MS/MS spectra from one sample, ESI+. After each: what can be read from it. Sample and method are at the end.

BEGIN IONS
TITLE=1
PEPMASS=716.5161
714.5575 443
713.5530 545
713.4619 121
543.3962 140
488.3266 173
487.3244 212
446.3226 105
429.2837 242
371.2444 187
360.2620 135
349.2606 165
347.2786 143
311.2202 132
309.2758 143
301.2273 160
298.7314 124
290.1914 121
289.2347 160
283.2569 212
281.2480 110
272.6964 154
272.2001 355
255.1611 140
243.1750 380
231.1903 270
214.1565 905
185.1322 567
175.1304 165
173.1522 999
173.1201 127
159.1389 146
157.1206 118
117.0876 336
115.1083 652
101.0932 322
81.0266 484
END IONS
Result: Tentative composition C35H74NO13+. The call may need more than this one scan. Confidence 0.67. Retention 417 s.
Peak formulas, by exact mass: 157.1206 = C9H17O2+; 159.1389 = C9H19O2+; 173.1522 = C10H21O2+; 175.1304 = C9H19O3+; 185.1322 = C14H17+; 214.1565 = C15H20N+; 243.1750 = C17H23O+; 272.2001 = C18H26NO+; 281.2480 = C18H33O2+; 289.2347 = C16H33O4+; 290.1914 = C21H24N+; 309.2758 = C20H37O2+; 311.2202 = C18H31O4+; 347.2786 = C19H39O5+

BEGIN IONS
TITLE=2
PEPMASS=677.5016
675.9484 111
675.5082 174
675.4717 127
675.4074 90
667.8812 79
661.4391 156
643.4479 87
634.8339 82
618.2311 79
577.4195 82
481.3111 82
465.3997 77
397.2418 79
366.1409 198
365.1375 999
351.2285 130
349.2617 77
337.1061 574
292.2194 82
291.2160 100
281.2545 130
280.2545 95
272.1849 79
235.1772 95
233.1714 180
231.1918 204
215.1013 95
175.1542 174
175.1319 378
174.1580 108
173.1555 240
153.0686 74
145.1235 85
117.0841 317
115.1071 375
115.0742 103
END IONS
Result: Tentative composition C37H70N2NaO7+. A better scan would help confirm this. Retention 397 s.

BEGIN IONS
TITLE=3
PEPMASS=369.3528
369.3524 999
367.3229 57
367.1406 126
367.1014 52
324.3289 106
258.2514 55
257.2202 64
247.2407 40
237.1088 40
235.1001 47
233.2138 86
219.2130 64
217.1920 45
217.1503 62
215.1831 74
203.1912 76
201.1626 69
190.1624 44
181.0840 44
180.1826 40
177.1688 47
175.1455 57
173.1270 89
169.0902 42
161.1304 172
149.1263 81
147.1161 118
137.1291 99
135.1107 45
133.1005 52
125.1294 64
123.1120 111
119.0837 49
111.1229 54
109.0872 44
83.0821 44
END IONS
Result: Ion formula C27H45+; adduct and structure open. A better scan would help confirm this. Retention 418 s.

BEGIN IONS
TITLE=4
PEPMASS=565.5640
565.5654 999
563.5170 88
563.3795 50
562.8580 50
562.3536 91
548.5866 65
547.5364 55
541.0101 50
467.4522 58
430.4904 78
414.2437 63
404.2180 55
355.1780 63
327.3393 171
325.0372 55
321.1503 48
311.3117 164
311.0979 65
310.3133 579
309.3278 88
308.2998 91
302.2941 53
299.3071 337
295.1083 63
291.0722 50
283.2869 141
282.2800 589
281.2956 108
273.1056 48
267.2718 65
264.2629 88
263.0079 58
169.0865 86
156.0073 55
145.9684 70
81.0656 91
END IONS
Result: Ion formula C36H73N2O2+; adduct and structure open. A better scan would help confirm this. Retention 438 s.

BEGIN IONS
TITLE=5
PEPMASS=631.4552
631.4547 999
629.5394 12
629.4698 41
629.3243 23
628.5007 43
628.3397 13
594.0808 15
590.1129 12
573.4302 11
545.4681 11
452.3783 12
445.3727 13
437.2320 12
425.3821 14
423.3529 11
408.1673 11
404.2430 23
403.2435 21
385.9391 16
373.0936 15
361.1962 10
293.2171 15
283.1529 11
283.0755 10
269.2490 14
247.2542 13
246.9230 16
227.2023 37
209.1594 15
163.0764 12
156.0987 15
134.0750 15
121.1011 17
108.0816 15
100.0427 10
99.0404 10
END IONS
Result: Fragments with one fitting formula: 121.1011 C9H13+, 108.0816 C7H10N+. Formula: undetermined. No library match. Retention 400 s.

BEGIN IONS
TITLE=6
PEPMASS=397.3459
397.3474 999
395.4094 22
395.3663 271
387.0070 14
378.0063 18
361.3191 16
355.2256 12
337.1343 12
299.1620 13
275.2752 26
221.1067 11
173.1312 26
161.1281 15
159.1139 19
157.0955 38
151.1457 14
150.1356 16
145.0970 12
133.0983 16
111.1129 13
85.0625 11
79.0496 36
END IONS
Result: Ion formula C28H45O+; adduct and structure open. A better scan would help confirm this. Retention 413 s.

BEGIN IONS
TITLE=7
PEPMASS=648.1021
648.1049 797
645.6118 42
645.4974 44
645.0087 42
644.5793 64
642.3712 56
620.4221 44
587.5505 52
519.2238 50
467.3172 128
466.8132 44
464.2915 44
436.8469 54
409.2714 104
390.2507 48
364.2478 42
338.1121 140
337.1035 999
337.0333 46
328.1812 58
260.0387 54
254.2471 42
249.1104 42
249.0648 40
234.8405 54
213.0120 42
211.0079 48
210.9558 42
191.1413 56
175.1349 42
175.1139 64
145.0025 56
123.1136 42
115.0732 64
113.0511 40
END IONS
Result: Formula candidates: C23H31NNaO15S2+ (56% of fragment height). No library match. Retention 445 s.

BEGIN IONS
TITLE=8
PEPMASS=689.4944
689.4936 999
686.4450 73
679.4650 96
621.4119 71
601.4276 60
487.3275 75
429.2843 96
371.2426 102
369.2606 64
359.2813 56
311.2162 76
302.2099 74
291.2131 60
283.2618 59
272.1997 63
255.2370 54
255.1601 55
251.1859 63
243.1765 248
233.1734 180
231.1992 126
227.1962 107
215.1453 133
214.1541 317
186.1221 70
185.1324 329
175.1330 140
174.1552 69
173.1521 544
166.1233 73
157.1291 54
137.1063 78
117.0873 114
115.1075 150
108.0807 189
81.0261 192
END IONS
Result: Fragments with one fitting formula: 166.1233 C10H16NO+, 108.0807 C7H10N+. Formula: undetermined. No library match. Retention 411 s.

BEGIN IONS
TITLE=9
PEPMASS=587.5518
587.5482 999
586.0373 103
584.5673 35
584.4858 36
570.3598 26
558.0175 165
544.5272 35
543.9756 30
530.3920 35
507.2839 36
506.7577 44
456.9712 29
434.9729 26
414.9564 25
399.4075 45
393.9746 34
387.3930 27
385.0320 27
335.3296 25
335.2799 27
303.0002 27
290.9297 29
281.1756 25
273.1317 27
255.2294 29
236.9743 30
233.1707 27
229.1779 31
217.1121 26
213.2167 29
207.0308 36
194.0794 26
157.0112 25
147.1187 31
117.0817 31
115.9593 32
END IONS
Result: Ion formula C36H72N2NaO2+; adduct and structure open. Another ion of the same compound would help confirm this. Retention 443 s.

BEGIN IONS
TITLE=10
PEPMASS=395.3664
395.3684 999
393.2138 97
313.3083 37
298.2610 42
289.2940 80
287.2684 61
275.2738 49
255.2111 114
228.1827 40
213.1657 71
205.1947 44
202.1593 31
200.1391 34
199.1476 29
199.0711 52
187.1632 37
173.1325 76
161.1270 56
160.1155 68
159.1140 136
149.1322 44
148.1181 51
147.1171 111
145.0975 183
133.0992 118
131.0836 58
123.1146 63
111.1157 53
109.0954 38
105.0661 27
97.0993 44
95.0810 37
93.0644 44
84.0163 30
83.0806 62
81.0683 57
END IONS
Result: Tentative composition C29H47+. Retention 401 s.

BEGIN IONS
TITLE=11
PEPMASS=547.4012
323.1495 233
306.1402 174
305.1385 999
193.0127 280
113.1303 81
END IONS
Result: C33H55O6+; most likely C33H54O6 as [M+H]+. No structure assigned. Class: Benzene and substituted derivatives. Confidence 0.95. Retention 432 s.
Structure candidates for C33H54O6 [M+H]+, most likely first: Tris(2-ethylhexyl)trimellitate, CCCCC(CC)COC(=O)c1ccc(C(=O)OCC(CC)CCCC)c(C(=O)OCC(CC)CCCC)c1, p=0.27; trioctyl benzene-1,2,4-tricarboxylate, CCCCCCCCOC(=O)c1ccc(C(=O)OCCCCCCCC)c(C(=O)OCCCCCCCC)c1, p=0.19; tris(6-methylheptyl) benzene-1,2,4-tricarboxylate, CC(C)CCCCCOC(=O)c1ccc(C(=O)OCCCCCC(C)C)c(C(=O)OCCCCCC(C)C)c1, p=0.05; trioctan-2-yl benzene-1,2,4-tricarboxylate, CCCCCCC(C)OC(=O)c1ccc(C(=O)OC(C)CCCCCC)c(C(=O)OC(C)CCCCCC)c1, p=0.04; something else, p=0.45
Peak formulas, by exact mass: 113.1303 = C8H17+; 193.0127 = C9H5O5+; 305.1385 = C17H21O5+; 323.1495 = C17H23O6+

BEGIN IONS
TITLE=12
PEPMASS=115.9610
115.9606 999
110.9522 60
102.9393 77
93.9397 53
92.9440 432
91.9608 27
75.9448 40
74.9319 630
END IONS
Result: Likely inorganic or metal-containing ion. Confidence 0.80. Retention 448 s.

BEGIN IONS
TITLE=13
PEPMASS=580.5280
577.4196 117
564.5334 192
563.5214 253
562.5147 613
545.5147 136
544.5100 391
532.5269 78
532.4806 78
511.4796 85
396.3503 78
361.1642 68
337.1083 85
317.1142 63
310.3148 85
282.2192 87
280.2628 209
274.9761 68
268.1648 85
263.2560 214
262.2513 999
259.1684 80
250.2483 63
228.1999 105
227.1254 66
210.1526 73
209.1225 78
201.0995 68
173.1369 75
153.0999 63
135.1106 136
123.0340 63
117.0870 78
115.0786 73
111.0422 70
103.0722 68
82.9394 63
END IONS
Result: C36H70NO4+; most likely C36H69NO4 as [M+H]+. No structure assigned. Confidence 0.83. Retention 424 s.
Peak formulas, by exact mass: 111.0422 = C6H7O2+; 227.1254 = C12H19O4+; 259.1684 = C17H23O2+; 262.2513 = C18H32N+; 280.2628 = C18H34NO+; 282.2192 = C20H28N+; 544.5100 = C36H66NO2+ (loss of 2 H2O); 562.5147 = C36H68NO3+ (loss of H2O)

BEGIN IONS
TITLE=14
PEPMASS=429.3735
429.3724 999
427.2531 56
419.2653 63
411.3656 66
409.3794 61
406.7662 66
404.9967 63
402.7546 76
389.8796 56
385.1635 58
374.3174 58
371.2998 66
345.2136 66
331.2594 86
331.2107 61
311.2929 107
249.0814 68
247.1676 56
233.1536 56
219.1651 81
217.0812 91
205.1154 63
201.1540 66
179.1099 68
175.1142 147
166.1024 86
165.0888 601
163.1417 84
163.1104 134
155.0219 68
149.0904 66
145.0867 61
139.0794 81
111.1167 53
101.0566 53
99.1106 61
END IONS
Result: Tentative composition C29H49O2+. Retention 422 s.

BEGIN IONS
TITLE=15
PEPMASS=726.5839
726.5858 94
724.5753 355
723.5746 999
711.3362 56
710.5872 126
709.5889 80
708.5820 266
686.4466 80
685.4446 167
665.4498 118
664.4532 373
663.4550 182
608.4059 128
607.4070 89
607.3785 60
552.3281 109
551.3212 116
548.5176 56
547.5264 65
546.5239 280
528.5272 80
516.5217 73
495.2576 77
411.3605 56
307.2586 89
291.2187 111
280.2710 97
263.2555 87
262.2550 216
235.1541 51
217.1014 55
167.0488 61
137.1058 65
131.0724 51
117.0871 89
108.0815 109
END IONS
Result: Tentative composition C42H80NO8+. Some main peaks are unassigned, so the spectrum may be mixed. Retention 401 s.

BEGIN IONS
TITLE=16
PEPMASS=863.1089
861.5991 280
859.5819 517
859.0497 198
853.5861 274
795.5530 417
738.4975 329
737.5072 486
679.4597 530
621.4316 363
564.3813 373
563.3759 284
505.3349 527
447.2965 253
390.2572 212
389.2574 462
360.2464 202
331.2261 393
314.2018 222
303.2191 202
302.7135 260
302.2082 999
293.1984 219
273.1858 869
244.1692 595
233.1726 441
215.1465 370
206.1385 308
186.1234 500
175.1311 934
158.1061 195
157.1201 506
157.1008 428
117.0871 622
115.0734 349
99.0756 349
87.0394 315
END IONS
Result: Fragments with one fitting formula: 157.1008 C12H13+. Formula: undetermined. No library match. Retention 404 s.

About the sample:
Species: Homo sapiens
Acquired on: maXis
Study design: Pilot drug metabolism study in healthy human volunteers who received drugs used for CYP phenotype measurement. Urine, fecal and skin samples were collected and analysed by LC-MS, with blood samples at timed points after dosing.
Sample: material: skin; clinical group: healthy
Project: DrugMetabolism
Accession: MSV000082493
